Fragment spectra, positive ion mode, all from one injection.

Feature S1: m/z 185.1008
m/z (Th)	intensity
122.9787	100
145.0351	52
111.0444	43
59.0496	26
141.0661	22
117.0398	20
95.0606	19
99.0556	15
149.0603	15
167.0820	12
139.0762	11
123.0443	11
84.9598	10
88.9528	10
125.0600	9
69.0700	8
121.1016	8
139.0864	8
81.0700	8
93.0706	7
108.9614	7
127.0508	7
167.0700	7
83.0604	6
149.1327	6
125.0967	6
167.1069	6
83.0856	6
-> Tentative composition C9H14NO3+. The selected precursor is its M+1 isotope peak. tR 5.3 min.

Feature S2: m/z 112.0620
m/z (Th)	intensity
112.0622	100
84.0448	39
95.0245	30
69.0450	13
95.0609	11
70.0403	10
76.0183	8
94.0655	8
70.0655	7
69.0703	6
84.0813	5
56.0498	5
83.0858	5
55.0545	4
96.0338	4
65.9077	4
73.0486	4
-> Composition C3H6N5+; not identified further. tR 5.5 min.

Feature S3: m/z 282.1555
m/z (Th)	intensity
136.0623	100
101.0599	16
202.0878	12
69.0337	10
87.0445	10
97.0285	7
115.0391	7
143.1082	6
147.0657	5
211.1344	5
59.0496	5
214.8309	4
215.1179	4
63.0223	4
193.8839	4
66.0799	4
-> Fragments with one fitting formula: 147.0657 C6H11O4+, 136.0623 C5H6N5+, 101.0599 C5H9O2+, 87.0445 C4H7O2+, 69.0337 C4H5O+. Commonly read as 136.0623 (protonated adenine), though other structures fit. tR 5.5 min.

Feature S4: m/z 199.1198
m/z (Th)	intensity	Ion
100.0760	100	C5H10NO+
74.0966	47	C4H12N+
122.9786	42
157.0979	17	C7H13N2O2+
142.0980	14	C6H12N3O+
69.0702	11	C5H9+
171.0886	10	C6H11N4O2+
115.0870	9	C5H11N2O+
181.0979	9
59.0495	8	C3H7O+
139.0871	7	C7H11N2O+
140.0712	6	C7H10NO2+
111.1170	6
184.9791	5
85.0762	5	C4H9N2+
83.0857	4	C6H11+
98.0605	4
166.9691	4
154.0864	4
72.0448	4
107.0859	3
163.0877	3
135.0921	3
156.0646	3
140.9897	3
182.0818	2
55.0546	2
139.0768	2
-> Likely formula C8H14N4O2 ([M+H]+, ion C8H15N4O2+). Estimated probability 0.84. tR 5.6 min.

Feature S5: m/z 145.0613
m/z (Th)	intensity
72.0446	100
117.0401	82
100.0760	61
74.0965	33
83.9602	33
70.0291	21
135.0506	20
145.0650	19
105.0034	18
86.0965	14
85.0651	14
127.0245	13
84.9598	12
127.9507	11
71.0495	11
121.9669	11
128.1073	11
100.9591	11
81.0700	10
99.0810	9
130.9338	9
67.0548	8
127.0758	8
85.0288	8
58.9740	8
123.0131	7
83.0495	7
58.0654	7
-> Composition C5H9N2O3+; not identified further. This scan alone may not settle the call. tR 5.6 min.

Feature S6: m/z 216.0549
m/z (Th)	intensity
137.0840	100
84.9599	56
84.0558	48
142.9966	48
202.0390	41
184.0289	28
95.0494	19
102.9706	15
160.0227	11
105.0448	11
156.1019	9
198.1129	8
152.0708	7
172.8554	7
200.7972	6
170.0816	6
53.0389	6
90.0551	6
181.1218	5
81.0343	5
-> Losses from the precursor: CH4O to 184.0289. Fragments with one fitting formula: 170.0816 C8H12NO3+, 152.0708 C8H10NO2+, 105.0448 C6H5N2+, 95.0494 C6H7O+, 90.0551 C3H8NO2+, 84.0558 C3H6N3+, 53.0389 C4H5+. tR 5.6 min.

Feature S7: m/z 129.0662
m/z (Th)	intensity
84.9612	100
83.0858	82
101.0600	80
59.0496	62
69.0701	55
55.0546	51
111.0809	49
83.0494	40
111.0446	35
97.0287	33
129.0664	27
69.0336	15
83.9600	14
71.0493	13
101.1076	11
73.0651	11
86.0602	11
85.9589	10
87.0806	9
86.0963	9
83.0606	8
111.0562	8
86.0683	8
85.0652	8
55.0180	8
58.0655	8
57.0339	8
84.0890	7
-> Composition C5H9N2O2+; not identified further. tR 5.6 min.

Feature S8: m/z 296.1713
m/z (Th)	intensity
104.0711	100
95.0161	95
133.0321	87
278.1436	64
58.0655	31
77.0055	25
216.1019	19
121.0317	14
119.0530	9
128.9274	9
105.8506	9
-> Fragments with one fitting formula: 104.0711 C4H10NO2+, 58.0655 C3H8N+. tR 5.7 min.

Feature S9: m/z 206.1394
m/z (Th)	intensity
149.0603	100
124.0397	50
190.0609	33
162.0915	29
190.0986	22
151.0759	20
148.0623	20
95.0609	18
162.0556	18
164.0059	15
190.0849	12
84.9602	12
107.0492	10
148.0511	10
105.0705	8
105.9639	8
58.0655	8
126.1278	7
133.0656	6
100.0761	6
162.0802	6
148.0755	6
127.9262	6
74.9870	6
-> Fragments with one fitting formula: 148.0623 C6H6N5+, 126.1278 C8H16N+, 100.0761 C5H10NO+, 95.0609 C5H7N2+, 58.0655 C3H8N+. tR 5.7 min.

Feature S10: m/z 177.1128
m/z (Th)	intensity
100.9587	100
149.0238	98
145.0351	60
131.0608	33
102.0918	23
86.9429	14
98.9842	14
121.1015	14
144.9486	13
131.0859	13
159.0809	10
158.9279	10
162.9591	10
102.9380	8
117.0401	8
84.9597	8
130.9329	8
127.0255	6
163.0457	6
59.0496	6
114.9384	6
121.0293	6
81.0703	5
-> Tentative composition C8H17O4+. The call may need more than this one scan. tR 5.7 min.

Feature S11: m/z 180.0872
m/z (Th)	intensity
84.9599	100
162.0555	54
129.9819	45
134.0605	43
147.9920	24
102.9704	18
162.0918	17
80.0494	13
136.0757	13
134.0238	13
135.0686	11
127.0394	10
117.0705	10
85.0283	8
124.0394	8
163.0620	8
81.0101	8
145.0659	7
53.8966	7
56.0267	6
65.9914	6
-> Tentative composition C6H14NO5+. The call may need more than this one scan. tR 5.7 min.

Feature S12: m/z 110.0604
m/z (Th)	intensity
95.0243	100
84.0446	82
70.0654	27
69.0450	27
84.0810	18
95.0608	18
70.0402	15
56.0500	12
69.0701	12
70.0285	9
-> Tentative composition C6H8NO+. Some main peaks are unassigned, so the spectrum may be mixed. tR 5.8 min.

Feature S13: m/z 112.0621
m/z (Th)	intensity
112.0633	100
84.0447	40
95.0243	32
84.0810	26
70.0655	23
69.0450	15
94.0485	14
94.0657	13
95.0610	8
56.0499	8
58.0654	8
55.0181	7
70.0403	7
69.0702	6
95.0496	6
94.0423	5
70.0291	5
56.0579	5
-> Composition C3H6N5+; not identified further. tR 5.9 min.

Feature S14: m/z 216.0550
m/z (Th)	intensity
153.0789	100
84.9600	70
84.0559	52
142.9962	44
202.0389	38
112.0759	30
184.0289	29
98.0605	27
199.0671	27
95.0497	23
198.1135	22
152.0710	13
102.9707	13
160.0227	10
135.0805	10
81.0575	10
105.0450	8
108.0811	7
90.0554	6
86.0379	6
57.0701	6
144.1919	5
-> Losses from the precursor: CH4O to 184.0289. Fragments with one fitting formula: 152.0710 C8H10NO2+, 112.0759 C6H10NO+, 108.0811 C7H10N+, 105.0450 C6H5N2+, 98.0605 C5H8NO+, 95.0497 C6H7O+, 90.0554 C3H8NO2+, 84.0559 C3H6N3+, 57.0701 C4H9+. tR 6.0 min.

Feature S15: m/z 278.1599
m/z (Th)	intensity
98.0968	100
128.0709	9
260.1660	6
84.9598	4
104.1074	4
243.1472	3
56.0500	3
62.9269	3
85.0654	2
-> Losses from the precursor: C6H12O6 to 98.0968. Fragments with one fitting formula: 128.0709 C6H10NO2+, 98.0968 C6H12N+. Formula candidates: C12H24NO6+ (77% of fragment height). tR 6.1 min.

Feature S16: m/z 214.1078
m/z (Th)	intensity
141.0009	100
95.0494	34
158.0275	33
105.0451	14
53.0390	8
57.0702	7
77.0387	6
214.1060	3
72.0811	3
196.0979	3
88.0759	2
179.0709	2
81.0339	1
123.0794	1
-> Tentative composition C10H16NO4+. The call may need more than this one scan. Some main peaks are unassigned, so the spectrum may be mixed. tR 6.1 min.

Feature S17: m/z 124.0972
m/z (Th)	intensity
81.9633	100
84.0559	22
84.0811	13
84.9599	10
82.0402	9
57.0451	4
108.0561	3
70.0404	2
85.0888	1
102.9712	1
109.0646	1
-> Not annotated. tR 6.1 min.

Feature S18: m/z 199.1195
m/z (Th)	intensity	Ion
100.0760	100	C5H10NO+
199.1206	88	C8H15N4O2+ precursor
74.0966	56	C4H12N+
153.1265	28
96.0810	26	C6H10N+
171.0885	14	C6H11N4O2+
139.0394	12
110.0604	12	C6H8NO+
69.0702	12	C5H9+
185.1166	11
139.0734	10
111.1172	5
83.0859	5	C6H11+
156.0652	5
167.0347	5
181.0985	5
113.0716	4	C5H9N2O+
72.0447	4
117.1025	3
127.0738	3
84.9601	3
107.0860	3
111.0448	2
135.0815	2
154.0868	2
81.0700	2
153.1031	2
121.1018	2
-> Likely formula C8H14N4O2 ([M+H]+, ion C8H15N4O2+). Estimated probability 0.83. tR 6.1 min.

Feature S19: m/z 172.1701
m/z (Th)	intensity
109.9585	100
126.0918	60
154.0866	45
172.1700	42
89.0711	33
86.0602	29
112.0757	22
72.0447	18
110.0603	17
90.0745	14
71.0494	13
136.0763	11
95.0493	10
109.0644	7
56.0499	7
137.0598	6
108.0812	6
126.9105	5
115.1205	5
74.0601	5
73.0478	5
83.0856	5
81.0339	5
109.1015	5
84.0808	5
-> Tentative composition C10H22NO+. Some main peaks are unassigned, so the spectrum may be mixed. tR 6.1 min.

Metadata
MS platform: Q Exactive
Preparation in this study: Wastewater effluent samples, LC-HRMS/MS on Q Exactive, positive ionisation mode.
Material: wastewater effluent
Method: positive mode LC-MS/MS Q Exactive
Project: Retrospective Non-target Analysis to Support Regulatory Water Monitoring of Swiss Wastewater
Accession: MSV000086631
